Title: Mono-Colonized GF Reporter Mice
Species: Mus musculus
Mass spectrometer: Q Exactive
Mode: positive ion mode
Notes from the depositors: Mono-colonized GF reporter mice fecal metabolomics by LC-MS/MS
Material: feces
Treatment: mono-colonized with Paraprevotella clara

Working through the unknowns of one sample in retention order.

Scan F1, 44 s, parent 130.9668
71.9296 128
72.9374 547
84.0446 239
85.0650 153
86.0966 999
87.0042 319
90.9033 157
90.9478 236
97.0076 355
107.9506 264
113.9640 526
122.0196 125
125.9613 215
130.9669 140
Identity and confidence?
Probably not a sample metabolite as such: iron adduct ion, FeC2H5NO2+.

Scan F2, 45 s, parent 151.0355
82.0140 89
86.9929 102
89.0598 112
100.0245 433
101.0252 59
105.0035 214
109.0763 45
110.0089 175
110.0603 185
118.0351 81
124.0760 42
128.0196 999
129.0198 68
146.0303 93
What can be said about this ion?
Probably not a sample metabolite as such: magnesium adduct ion, MgC5H7N2O2+.

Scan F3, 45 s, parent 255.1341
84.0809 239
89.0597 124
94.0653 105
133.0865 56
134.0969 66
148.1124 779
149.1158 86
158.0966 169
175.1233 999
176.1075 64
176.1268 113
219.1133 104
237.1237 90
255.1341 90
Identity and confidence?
[M+H]+ of C12H18N2O4; best candidate, uncertain: pyrraline, NC(CCCCn1c(C=O)ccc1CO)C(=O)O. Likely class: Carboxylic acids and derivatives.
Chance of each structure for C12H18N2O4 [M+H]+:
  0.68 pyrraline, NC(CCCCn1c(C=O)ccc1CO)C(=O)O
  0.04 NC(CCCCc1cc(CO)[nH]c1C=O)C(=O)O
  0.28 something else
Peaks:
  84.0809 C5H10N+
  89.0597 C4H9O2+
  94.0653 C6H8N+
  133.0865 C6H13O3+
  134.0969 C9H12N+
  148.1124 C10H14N+
  158.0966 C11H12N+
  175.1233 C11H15N2+
  176.1075 C11H14NO+
  219.1133 C12H15N2O2+
  237.1237 C12H17N2O3+
  255.1341 C12H19N2O4+ (precursor)

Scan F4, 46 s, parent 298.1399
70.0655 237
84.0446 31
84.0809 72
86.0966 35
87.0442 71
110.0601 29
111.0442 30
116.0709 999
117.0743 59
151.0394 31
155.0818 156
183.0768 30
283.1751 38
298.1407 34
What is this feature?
C13H20N3O5+; most likely C13H19N3O5 as [M+H]+. No structure assigned.
Chance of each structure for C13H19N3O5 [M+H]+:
  0.22 CC(NC(=O)C1CCC(=O)N1)C(=O)N1CCCC1C(=O)O (in silico)
  0.78 something else
Peaks:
  70.0655 C4H8N+
  84.0809 C5H10N+
  87.0442 C4H7O2+
  116.0709 C5H10NO2+
  155.0818 C7H11N2O2+
  298.1407 C13H20N3O5+ (precursor)

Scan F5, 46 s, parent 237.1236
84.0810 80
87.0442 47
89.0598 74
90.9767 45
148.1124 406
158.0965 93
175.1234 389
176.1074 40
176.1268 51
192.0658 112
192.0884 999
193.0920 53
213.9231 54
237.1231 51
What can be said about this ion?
Tentative composition C12H17N2O3+.

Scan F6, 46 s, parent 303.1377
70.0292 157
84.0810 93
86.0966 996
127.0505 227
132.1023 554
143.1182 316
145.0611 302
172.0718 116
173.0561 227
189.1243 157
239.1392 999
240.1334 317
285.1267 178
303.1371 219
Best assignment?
Candidate ion formulas, none certain: C13H23N2O4S+ (score 0.85, explains 87%). If right, neutral C13H22N2O4S, [M+H]+. If C13H23N2O4S+: peaks explained: 285.1267 C13H21N2O3S+, 239.1392 C12H19N2O3+, 189.1243 C8H17N2O3+, 173.0561 C6H9N2O4+, 145.0611 C5H9N2O3+, 143.1182 C7H15N2O+, 132.1023 C6H14NO2+, 127.0505 C5H7N2O2+, 86.0966 C5H12N+, 84.0810 C5H10N+, 70.0292 C3H4NO+. Neutral losses: H2O to 285.1267.

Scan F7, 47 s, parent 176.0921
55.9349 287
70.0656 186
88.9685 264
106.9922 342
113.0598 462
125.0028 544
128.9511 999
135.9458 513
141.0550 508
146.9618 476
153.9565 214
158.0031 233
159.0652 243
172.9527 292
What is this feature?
C7H14NO4+; most likely C7H10O4 as [M+NH4]+. No structure assigned. Much of the strong signal is not assigned to this ion.

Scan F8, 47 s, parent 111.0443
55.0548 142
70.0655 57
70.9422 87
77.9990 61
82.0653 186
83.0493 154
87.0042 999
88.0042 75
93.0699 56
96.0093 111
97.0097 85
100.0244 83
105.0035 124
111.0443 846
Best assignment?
C6H7O2+; most likely C6H6O2 as [M+H]+. No structure assigned.

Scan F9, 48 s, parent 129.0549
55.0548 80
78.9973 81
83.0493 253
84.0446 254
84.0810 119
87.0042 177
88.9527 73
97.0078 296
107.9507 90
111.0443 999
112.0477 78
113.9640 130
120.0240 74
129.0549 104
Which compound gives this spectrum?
Neutral losses: H2O to 111.0443, CH2O2 to 83.0493. Low-mass fragments fit 111.0443 C6H7O2+, 84.0446 C4H6NO+, 83.0493 C5H7O+, 55.0548 C4H7+. Commonly read as 84.0446 (glutamate or glutamine fragment), though other structures fit.

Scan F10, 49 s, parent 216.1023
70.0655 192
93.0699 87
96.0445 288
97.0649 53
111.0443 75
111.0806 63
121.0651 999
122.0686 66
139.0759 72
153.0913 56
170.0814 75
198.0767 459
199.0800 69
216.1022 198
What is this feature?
Tentative composition C13H14NO2+.
Peaks:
  70.0655 C4H8N+
  93.0699 C7H9+
  96.0445 C5H6NO+
  97.0649 C6H9O+
  111.0443 C6H7O2+
  111.0806 C7H11O+
  121.0651 C8H9O+
  139.0759 C8H11O2+
  216.1022 C13H14NO2+ (precursor)

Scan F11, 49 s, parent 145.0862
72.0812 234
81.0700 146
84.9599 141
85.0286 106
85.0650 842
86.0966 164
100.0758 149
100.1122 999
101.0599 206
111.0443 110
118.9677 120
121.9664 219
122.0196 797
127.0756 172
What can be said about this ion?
Neutral losses: H2O to 127.0756, C2H4O2 to 85.0650, CH2O2 + H2O to 81.0700. Low-mass fragments fit 127.0756 C7H11O2+, 101.0599 C5H9O2+, 100.0758 C5H10NO+, 85.0650 C5H9O+, 85.0286 C4H5O2+, 81.0700 C6H9+, 72.0812 C4H10N+.

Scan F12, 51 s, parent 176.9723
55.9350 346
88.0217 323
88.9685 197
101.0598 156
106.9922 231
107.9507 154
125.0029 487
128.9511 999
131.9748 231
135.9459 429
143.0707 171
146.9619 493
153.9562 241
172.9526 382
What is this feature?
Reads as inorganic or metal-containing ion.

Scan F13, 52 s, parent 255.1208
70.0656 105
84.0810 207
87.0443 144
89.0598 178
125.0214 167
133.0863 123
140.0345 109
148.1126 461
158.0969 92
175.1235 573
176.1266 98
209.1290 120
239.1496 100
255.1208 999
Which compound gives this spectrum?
Low-mass fragments fit 158.0969 C11H12N+, 148.1126 C10H14N+, 133.0863 C6H13O3+, 89.0598 C4H9O2+, 87.0443 C4H7O2+, 84.0810 C5H10N+, 70.0656 C4H8N+. Commonly read as 133.0863 (polyethylene glycol unit), 89.0598 (polyethylene glycol unit), 84.0810 (lysine or pipecolate immonium), though other structures fit.

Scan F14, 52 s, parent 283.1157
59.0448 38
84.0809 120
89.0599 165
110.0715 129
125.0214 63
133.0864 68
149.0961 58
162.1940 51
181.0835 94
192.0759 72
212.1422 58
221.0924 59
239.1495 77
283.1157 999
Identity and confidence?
Candidate ion formulas, none certain: C10H15N6O4+ (score 0.30, explains 67%). Low-mass fragments fit 133.0864 C6H13O3+, 110.0715 C5H8N3+, 89.0599 C4H9O2+, 84.0809 C5H10N+. Commonly read as 133.0864 (polyethylene glycol unit), 110.0715 (histidine immonium), 89.0599 (polyethylene glycol unit), though other structures fit.

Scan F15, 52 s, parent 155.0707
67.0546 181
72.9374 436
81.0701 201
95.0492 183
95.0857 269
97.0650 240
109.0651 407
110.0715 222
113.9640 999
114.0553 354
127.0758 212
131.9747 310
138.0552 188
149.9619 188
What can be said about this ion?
Tentative composition C8H11O3+.

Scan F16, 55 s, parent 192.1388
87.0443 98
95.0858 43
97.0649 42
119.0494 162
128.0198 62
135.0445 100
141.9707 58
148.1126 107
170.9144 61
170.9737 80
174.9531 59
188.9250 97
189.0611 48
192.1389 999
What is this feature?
C12H18NO+; most likely C12H17NO as [M+H]+. No structure assigned.

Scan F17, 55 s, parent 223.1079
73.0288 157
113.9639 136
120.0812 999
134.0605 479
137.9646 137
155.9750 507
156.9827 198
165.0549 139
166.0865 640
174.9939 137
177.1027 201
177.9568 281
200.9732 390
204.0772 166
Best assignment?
[M+H]+ of C11H14N2O3; probably Glycyl-phenylalanine, NCC(=O)NC(Cc1ccccc1)C(=O)O or a near isomer. Likely class: Carboxylic acids and derivatives.
Chance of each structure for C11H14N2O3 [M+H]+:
  0.81 Glycyl-phenylalanine, NCC(=O)NC(Cc1ccccc1)C(=O)O
  0.19 something else
Peaks:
  73.0288 C3H5O2+
  120.0812 C8H10N+
  134.0605 C8H8NO+
  165.0549 C9H9O3+
  166.0865 C9H12NO2+
  177.1027 C10H13N2O+

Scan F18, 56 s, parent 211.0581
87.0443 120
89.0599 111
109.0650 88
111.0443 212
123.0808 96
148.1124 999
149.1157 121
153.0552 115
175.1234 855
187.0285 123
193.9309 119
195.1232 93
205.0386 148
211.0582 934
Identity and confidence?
Composition C8H12NaO5+; not identified further. This ion alone may not settle the call. Much of the strong signal is not assigned to this ion.

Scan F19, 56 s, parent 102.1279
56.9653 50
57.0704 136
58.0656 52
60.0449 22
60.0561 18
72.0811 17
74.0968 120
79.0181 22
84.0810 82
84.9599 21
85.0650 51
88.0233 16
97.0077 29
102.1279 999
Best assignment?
[M+H]+ of C6H15N; best candidate, uncertain: Triethylamine, CCN(CC)CC. Likely class: Organonitrogen compounds.
Chance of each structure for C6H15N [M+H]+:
  0.70 Triethylamine, CCN(CC)CC
  0.03 N,N-dimethylbutylamine, CCCCN(C)C
  0.27 something else
Peaks:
  57.0704 C4H9+
  58.0656 C3H8N+
  72.0811 C4H10N+
  74.0968 C4H12N+
  102.1279 C6H16N+ (precursor)

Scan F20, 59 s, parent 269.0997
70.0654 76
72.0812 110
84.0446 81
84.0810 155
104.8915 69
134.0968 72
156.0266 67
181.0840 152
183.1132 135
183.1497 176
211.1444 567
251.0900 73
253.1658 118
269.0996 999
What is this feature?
Neutral losses: H2O to 251.0900. Low-mass fragments fit 134.0968 C9H12N+, 84.0810 C5H10N+, 84.0446 C4H6NO+, 72.0812 C4H10N+, 70.0654 C4H8N+. Commonly read as 84.0810 (lysine or pipecolate immonium), though other structures fit.

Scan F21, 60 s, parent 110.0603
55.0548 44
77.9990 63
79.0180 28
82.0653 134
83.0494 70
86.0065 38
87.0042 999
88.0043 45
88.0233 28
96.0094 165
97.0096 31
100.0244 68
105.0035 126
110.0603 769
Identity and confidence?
Composition C6H8NO+; not identified further. A better scan would help confirm this. Much of the strong signal is not assigned to this ion.

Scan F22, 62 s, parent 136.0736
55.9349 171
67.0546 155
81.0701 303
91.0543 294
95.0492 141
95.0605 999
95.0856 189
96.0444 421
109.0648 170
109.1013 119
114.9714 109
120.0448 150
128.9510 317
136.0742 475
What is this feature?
Tentative composition C8H10NO+.

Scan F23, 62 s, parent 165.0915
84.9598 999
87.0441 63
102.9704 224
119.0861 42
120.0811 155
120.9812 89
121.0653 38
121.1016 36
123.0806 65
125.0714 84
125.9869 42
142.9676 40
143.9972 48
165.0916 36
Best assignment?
Low-mass fragments fit 125.0714 C6H9N2O+, 120.0811 C8H10N+, 87.0441 C4H7O2+. Commonly read as 120.0811 (phenylalanine immonium), though other structures fit.

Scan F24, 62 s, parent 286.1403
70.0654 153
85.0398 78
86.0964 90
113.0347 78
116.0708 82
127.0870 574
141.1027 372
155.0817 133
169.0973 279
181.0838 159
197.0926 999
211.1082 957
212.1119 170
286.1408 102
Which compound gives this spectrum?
C12H20N3O5+; most likely C12H19N3O5 as [M+H]+. No structure assigned. Likely class: Carboxylic acids and derivatives.
Peaks:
  70.0654 C4H8N+
  85.0398 C3H5N2O+
  86.0964 C5H12N+
  113.0347 C4H5N2O2+
  116.0708 C5H10NO2+
  127.0870 C6H11N2O+
  141.1027 C7H13N2O+
  155.0817 C7H11N2O2+
  169.0973 C8H13N2O2+
  197.0926 C9H13N2O3+
  211.1082 C10H15N2O3+
  286.1408 C12H20N3O5+ (precursor)

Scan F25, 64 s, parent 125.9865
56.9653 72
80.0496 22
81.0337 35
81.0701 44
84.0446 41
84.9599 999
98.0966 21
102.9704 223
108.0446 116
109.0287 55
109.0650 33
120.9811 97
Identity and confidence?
Probably not a sample metabolite as such: calcium adduct ion, CaC3H4NO2+.

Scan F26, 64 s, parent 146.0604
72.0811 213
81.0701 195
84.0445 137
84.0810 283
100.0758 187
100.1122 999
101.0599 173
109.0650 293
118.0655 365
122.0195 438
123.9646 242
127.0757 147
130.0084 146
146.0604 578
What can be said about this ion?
Tentative composition C9H8NO+. Much of the strong signal is not assigned to this ion.

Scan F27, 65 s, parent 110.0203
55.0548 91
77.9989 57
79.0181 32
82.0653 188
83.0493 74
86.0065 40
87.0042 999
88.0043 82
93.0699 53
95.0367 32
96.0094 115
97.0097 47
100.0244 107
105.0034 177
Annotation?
Probably not a sample metabolite as such: magnesium adduct ion, MgC2H4N3O+.

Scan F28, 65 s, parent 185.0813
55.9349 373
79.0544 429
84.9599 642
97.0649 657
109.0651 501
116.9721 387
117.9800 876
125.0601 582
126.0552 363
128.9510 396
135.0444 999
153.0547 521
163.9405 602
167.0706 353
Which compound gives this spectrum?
Neutral losses: H2O to 167.0706, CH4O to 153.0547, C2H4O2 to 125.0601. Low-mass fragments fit 126.0552 C6H8NO2+, 125.0601 C7H9O2+, 109.0651 C7H9O+, 97.0649 C6H9O+, 79.0544 C6H7+.

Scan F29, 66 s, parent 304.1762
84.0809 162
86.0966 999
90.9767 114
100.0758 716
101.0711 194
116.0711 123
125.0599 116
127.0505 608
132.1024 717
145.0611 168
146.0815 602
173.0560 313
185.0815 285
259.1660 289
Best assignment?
Tentatively the lipid CAR 7:1;O2 (C14H25NO6, [M+H]+). A better scan would help confirm this.
Peaks:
  84.0809 C5H10N+
  86.0966 C5H12N+
  100.0758 C5H10NO+
  116.0711 C5H10NO2+
  125.0599 C7H9O2+
  132.1024 C6H14NO2+
  146.0815 C6H12NO3+
  185.0815 C9H13O4+
